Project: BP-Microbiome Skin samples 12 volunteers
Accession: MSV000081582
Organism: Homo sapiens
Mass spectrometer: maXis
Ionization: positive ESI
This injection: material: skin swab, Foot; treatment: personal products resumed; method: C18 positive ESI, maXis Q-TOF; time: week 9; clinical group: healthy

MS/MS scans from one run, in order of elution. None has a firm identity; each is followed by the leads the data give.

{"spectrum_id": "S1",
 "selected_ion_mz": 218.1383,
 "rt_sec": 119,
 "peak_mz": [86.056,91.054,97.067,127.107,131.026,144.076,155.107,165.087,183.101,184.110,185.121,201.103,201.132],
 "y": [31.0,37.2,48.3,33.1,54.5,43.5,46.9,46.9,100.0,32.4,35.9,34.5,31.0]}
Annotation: Tentative composition C10H20NO4+. Some main peaks are unassigned, so the spectrum may be mixed.

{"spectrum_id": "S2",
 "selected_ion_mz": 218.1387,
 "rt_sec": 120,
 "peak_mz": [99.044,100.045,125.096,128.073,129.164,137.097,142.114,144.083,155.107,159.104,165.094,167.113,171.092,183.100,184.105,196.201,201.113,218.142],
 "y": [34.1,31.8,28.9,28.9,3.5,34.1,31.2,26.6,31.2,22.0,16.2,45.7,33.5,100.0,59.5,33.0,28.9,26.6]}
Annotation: Tentative composition C10H20NO4+.

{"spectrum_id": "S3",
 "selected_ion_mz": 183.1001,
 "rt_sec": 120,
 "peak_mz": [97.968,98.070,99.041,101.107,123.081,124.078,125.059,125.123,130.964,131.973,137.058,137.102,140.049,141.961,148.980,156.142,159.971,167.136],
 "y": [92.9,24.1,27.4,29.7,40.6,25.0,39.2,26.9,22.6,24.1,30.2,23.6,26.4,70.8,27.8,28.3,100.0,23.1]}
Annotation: Tentative composition C10H15O3+. A better scan would help confirm this. Some main peaks are unassigned, so the spectrum may be mixed.

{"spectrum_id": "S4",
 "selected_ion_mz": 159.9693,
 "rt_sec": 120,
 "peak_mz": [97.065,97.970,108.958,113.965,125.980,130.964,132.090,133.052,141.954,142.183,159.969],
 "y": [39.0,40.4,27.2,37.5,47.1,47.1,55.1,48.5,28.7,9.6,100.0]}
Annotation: Tentative composition C4H2NO4S+. The call may need more than this one scan. Some main peaks are unassigned, so the spectrum may be mixed.

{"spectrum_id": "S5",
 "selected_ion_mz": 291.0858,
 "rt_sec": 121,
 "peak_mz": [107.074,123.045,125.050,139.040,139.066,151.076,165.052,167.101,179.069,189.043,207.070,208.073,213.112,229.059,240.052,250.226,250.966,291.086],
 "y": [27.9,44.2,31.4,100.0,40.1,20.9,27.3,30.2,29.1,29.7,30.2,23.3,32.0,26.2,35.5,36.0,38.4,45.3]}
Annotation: [M+H]+ of C15H14O6; a weak lead is epicatechin, Oc1cc(O)c2c(c1)OC(c1ccc(O)c(O)c1)C(O)C2 or something close to it. Some main peaks are unassigned, so the spectrum may be mixed.

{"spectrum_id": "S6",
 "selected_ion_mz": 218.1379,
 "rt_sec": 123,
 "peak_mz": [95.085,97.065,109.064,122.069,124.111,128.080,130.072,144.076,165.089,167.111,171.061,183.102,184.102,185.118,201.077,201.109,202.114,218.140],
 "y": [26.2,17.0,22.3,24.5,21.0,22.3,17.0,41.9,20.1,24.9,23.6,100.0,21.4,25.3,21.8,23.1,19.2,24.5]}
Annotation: Tentative composition C10H20NO4+.

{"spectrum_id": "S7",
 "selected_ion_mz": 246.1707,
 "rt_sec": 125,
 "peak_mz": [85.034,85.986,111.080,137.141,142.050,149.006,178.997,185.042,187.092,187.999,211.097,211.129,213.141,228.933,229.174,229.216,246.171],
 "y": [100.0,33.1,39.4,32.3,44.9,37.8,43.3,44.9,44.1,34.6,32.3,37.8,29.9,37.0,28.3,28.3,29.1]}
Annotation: Tentative composition C12H24NO4+. A better scan would help confirm this. Some main peaks are unassigned, so the spectrum may be mixed.

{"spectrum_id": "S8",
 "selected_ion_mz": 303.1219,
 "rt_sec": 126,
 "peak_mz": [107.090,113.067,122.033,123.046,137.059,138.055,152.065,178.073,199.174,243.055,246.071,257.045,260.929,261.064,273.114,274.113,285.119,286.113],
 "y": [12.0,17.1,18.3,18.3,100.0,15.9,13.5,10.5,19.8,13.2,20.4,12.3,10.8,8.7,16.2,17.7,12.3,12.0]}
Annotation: Tentative composition C17H19O5+. A better scan would help confirm this. Some main peaks are unassigned, so the spectrum may be mixed.

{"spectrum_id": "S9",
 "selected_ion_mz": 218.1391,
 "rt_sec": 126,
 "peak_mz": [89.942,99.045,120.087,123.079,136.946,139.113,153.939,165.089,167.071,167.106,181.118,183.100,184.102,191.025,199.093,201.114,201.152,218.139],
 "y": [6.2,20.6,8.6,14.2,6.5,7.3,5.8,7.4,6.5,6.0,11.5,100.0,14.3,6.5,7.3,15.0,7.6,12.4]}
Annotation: Ion C10H20NO4+, likely [M+NH4]+ of C10H16O4; structure open. A better scan would help confirm this.
Chance of each structure for C10H16O4 [M+NH4]+: 6,9-dioxo-decanoic acid, CC(=O)CCC(=O)CCCCC(=O)O (6%) | 2-[1-(carboxymethyl)cyclohexyl]acetic acid, O=C(O)CC1(CC(=O)O)CCCCC1 (4%) | CC12CCC3(C)C(C)(OOC3(C)O1)O2 (3%) | other (87%)
Peak assignments: 99.045 C5H7O2+ | 123.079 C8H11O+ (loss of C2H9NO3) | 183.100 C10H15O3+ (loss of H2O + NH3) | 218.139 precursor

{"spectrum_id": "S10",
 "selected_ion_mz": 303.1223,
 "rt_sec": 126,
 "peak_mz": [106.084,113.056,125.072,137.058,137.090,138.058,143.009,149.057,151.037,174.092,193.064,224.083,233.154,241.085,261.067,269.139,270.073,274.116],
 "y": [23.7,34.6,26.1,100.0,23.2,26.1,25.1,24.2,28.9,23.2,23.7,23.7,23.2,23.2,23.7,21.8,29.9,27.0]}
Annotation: Tentative composition C17H19O5+. A better scan would help confirm this. Some main peaks are unassigned, so the spectrum may be mixed.

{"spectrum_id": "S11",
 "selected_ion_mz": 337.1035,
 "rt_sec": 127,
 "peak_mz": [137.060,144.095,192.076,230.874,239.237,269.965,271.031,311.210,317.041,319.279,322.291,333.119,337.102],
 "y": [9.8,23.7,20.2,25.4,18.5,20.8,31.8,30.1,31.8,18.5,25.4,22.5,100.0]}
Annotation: Tentative composition C18H18NaO5+. Another ion of the same compound would help confirm this. Some main peaks are unassigned, so the spectrum may be mixed.

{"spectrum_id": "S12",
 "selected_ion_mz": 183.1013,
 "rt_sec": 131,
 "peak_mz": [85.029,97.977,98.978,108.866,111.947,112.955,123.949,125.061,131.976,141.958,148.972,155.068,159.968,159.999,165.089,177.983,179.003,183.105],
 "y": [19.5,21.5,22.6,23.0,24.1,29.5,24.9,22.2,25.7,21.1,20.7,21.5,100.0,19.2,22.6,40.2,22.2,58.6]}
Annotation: Precursor loses H2O to 165.089. Small ions: 125.061 C7H9O2+, 85.029 C4H5O2+.

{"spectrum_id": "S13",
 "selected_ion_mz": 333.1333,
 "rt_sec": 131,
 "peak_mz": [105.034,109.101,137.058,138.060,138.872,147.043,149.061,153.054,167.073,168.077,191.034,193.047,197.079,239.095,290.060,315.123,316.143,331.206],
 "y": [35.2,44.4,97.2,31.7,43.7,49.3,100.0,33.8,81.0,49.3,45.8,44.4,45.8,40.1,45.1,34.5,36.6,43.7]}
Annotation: Tentative composition C18H21O6+. Some main peaks are unassigned, so the spectrum may be mixed.

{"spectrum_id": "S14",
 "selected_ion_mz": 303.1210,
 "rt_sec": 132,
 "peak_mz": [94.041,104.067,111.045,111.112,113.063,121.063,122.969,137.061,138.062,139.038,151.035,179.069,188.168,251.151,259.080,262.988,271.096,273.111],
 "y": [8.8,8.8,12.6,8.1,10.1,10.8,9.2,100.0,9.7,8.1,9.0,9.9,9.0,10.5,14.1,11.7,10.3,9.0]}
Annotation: Tentative composition C17H19O5+. A better scan would help confirm this.
Peak assignments: 111.045 C6H7O2+ | 137.061 C8H9O2+ | 139.038 C7H7O3+ | 179.069 C10H11O3+ | 271.096 C16H15O4+ (loss of CH4O) | 273.111 C16H17O4+ (loss of CH2O)

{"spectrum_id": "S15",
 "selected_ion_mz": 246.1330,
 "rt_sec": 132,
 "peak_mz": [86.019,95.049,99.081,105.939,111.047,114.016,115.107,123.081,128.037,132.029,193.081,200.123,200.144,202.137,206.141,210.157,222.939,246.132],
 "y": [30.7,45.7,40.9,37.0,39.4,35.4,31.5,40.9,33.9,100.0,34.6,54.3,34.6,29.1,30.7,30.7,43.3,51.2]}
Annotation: Tentative composition C11H20NO5+. Some main peaks are unassigned, so the spectrum may be mixed.

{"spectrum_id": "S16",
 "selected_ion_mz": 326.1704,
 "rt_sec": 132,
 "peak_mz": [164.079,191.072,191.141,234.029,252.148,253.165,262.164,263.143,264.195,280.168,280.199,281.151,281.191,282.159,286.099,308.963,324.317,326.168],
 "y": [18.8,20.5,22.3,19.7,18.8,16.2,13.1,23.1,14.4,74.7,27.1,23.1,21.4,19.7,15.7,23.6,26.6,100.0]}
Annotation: Tentative composition C15H24N3O5+. A better scan would help confirm this.

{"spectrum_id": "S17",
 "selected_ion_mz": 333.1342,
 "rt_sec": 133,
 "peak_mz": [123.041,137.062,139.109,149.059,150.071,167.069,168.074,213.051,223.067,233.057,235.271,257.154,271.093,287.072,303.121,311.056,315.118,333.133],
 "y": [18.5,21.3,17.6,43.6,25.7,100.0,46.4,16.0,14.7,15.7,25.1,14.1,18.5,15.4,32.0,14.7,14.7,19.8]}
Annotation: Tentative composition C18H21O6+. A better scan would help confirm this. Some main peaks are unassigned, so the spectrum may be mixed.

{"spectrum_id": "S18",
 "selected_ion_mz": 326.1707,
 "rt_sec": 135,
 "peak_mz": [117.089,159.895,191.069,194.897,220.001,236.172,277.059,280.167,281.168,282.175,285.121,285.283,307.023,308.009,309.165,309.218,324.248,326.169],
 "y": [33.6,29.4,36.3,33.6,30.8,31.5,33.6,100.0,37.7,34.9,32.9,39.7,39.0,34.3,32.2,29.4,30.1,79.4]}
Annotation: Tentative composition C15H24N3O5+. A better scan would help confirm this. Some main peaks are unassigned, so the spectrum may be mixed.

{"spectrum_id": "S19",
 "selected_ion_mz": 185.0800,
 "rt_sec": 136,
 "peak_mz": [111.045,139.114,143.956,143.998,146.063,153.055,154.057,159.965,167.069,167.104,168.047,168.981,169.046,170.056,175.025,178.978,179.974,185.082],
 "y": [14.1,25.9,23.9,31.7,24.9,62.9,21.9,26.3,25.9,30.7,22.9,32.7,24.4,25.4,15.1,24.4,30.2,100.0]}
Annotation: The ion is C9H13O4+. A better scan would help confirm this. Some main peaks are unassigned, so the spectrum may be mixed.

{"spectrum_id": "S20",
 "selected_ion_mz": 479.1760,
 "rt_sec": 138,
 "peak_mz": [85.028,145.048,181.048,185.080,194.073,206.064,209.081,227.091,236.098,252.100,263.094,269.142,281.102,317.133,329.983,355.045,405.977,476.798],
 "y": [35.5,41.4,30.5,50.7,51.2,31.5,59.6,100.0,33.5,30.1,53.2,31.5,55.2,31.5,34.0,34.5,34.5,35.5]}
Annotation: Tentative composition C20H31O13+.

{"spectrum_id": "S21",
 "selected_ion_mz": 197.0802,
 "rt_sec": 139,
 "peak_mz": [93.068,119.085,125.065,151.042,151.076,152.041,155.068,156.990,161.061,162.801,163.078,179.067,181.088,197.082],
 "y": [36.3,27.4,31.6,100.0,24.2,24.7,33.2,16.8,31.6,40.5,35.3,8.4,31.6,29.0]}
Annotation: Ion C10H13O4+, likely [M+H]+ of C10H12O4; structure open. Some main peaks are unassigned, so the spectrum may be mixed.

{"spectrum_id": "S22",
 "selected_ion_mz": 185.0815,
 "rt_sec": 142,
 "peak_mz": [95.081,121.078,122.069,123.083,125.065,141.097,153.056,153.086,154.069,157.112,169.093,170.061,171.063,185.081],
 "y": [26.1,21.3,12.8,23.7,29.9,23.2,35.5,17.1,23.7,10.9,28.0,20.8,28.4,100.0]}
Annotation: The ion is C9H13O4+. A better scan would help confirm this. Some main peaks are unassigned, so the spectrum may be mixed.

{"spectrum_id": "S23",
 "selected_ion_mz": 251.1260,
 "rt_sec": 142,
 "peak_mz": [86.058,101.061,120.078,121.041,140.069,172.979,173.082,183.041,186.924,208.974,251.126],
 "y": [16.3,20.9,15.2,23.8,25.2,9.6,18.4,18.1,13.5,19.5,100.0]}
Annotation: Tentative composition C12H20NaO4+. A better scan would help confirm this.

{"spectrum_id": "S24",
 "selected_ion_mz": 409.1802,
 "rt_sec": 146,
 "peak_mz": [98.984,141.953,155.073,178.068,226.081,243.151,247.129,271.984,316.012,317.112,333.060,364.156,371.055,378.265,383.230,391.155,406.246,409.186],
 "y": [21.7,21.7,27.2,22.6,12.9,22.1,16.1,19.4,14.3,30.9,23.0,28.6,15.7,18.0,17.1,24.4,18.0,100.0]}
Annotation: Precursor loses CH3NO to 364.156, C6H10O5 to 247.129.

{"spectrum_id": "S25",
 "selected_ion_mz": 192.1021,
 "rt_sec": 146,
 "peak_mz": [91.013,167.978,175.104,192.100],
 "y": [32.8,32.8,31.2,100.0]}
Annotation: Tentative composition C11H14NO2+.
